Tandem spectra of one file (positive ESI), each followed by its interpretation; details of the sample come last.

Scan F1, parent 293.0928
275.081;1.00 C17H11N2O2+ loss of H2O,
293.090;0.67 C17H13N2O3+ (precursor),
276.079;0.25,
129.058;0.05,
130.061;0.03
Assignment: C17H13N2O3+; most likely C17H12N2O3 as [M+H]+. No structure assigned. Confidence 0.72. It comes off at 854 s.

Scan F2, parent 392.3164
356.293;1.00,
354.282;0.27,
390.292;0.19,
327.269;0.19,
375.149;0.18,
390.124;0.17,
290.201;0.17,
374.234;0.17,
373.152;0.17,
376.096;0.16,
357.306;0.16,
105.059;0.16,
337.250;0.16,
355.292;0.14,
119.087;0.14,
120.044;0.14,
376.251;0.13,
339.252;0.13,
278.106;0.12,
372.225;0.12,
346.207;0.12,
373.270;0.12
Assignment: Formula candidates: C24H42NO3+ (score 0.49, explains 45%). Mass differences fit 2 H2O to 356.293. It comes off at 855 s.

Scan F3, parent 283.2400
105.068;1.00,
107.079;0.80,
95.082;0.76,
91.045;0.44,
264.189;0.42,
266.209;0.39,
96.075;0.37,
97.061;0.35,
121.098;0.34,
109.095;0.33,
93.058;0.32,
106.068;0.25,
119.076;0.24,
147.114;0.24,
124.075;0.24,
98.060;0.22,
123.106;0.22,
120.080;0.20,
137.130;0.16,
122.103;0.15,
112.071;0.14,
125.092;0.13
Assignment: No annotation. It comes off at 856 s.

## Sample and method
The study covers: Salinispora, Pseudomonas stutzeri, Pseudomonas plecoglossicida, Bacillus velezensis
Instrument: micrOTOF-Q II
Preparation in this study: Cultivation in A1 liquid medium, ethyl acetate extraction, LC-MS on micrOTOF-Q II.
Material: culture extract
Extract: ethyl acetate
Medium: A1 liquid medium
Study: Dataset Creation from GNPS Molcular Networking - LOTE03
